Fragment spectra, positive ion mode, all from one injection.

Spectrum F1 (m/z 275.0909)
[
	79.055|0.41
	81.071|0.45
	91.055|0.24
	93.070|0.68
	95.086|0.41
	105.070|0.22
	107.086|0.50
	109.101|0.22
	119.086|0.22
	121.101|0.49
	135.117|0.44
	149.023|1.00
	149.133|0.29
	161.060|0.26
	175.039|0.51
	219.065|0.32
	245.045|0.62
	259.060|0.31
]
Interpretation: Reads as calcium adduct ion (CaC9H19N2O5+). (p = 0.63). It comes off at 657 s.

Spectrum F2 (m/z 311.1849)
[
	81.071|0.08 C6H9+
	93.071|0.08 C7H9+
	95.086|0.12 C7H11+
	109.102|0.08 C8H13+
	111.044|0.11 C6H7O2+
	126.055|0.08
	146.060|0.10
	148.039|0.11
	153.055|0.12 C8H9O3+ (loss of C9H18O2)
	191.107|0.08 C12H15O2+ (loss of C5H12O3)
	209.117|1.00 C12H17O3+ (loss of C5H10O2)
	237.112|0.79 C13H17O4+ (loss of C4H10O)
	255.123|0.16 C13H19O5+ (loss of C4H8)
	267.134|0.38
	275.201|0.08
	293.174|0.08
	293.210|0.12
	311.185|0.09 C17H27O5+ (precursor)
]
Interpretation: Tentative composition C17H27O5+. (p = 0.81). It comes off at 658 s.

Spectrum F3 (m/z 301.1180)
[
	79.055|0.05 C6H7+
	91.055|0.06 C7H7+
	103.055|0.10 C8H7+ (loss of C8H10N2O4)
	107.050|0.06 C7H7O+ (loss of C9H10N2O3)
	120.081|0.21 C8H10N+ (loss of C8H7NO4)
	126.055|0.05 C6H8NO2+ (loss of C10H9NO2)
	131.049|0.06 C9H7O+ (loss of C7H10N2O3)
	136.039|0.14 C7H6NO2+ (loss of C9H11NO2)
	138.055|0.04 C7H8NO2+ (loss of C9H9NO2)
	154.050|0.07 C7H8NO3+ (loss of C9H9NO)
	198.091|0.11 C13H12NO+ (loss of C3H5NO3)
	238.086|0.05 C15H12NO2+ (loss of CH5NO2)
	255.113|0.09 C15H15N2O2+ (loss of CH2O2)
	255.150|0.35
	259.107|0.05
	265.179|0.06
	284.092|0.04 C16H14NO4+ (loss of NH3)
	301.118|1.00 C16H17N2O4+ (precursor)
]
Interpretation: Ion C16H17N2O4+, likely [M+H]+ of C16H16N2O4; structure open. Likely class: Carboxylic acids and derivatives. (p = 0.87). It comes off at 658 s.

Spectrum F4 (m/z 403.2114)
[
	71.050|0.21 C4H7O+
	83.050|0.46 C5H7O+
	89.060|0.37
	105.070|0.13 C8H9+
	109.065|0.15 C7H9O+
	131.086|0.12 C10H11+
	139.039|1.00 C7H7O3+
	143.086|0.32 C11H11+
	151.075|0.14 C9H11O2+
	167.071|0.23 C9H11O3+
	191.070|0.13 C11H11O3+
	193.086|0.19 C11H13O3+
	221.080|0.11 C12H13O4+ (loss of C11H18O2)
	259.133|0.12 C16H19O3+ (loss of C7H12O3)
	285.149|0.24 C18H21O3+ (loss of C5H10O3)
	297.149|0.34 C19H21O3+ (loss of C4H10O3)
	315.159|0.35 C19H23O4+ (loss of C4H8O2)
	403.211|0.47 C23H31O6+ (precursor)
]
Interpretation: Likely Citreoviridin, COc1cc(=O)oc(C=CC=CC=CC(C)=CC2(C)OC(C)C(C)(O)C2O)c1C or a close isomer (C23H30O6, [M+H]+). (p = 0.85). It comes off at 659 s.
Ranked candidates for C23H30O6 [M+H]+: Citreoviridin, COc1cc(=O)oc(C=CC=CC=CC(C)=CC2(C)OC(C)C(C)(O)C2O)c1C (0.49) | Citreoviridin 1b, COc1cc(C=CC=CC=CC(C)=CC2(C)OC(C)C(C)(O)C2O)oc(=O)c1C (0.24) | something else (0.27)

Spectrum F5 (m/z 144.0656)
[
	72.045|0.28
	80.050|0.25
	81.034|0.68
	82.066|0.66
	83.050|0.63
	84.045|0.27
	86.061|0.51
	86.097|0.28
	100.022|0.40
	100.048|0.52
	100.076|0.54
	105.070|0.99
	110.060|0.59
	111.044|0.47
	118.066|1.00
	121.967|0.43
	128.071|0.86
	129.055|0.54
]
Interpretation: The ion is C6H10NO3+. It comes off at 661 s.

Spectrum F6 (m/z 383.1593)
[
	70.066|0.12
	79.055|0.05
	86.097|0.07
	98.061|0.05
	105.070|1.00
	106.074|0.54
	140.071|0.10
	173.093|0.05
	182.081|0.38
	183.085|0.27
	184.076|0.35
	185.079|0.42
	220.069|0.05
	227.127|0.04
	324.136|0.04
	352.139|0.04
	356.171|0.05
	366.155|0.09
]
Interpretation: Fragments with one fitting formula: 173.093 C7H13N2O3+, 140.071 C7H10NO2+, 105.070 C8H9+, 86.097 C5H12N+. Formula candidates: C13H27N4O7S+ (80% of fragment height). It comes off at 662 s.

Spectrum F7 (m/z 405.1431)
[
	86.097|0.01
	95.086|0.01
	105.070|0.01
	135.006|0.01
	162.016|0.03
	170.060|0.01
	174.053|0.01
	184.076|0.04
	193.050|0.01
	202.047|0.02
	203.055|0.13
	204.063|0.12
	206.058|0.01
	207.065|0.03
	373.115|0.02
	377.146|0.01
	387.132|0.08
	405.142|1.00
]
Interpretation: Fragments with one fitting formula: 105.070 C8H9+, 95.086 C7H11+. It comes off at 664 s.

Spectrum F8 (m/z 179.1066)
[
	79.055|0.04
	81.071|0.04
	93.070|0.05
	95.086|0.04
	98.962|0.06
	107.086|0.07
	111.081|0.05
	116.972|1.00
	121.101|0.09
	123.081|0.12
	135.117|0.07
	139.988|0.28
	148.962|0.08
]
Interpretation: The ion is C11H15O2+. Much of the strong signal is not assigned to this ion. It comes off at 664 s.

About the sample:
Species: Streptomyces clavuligerus
Sample metadata: strain: ATCC 27064
Study: Streptomyces clavuligerus Lab
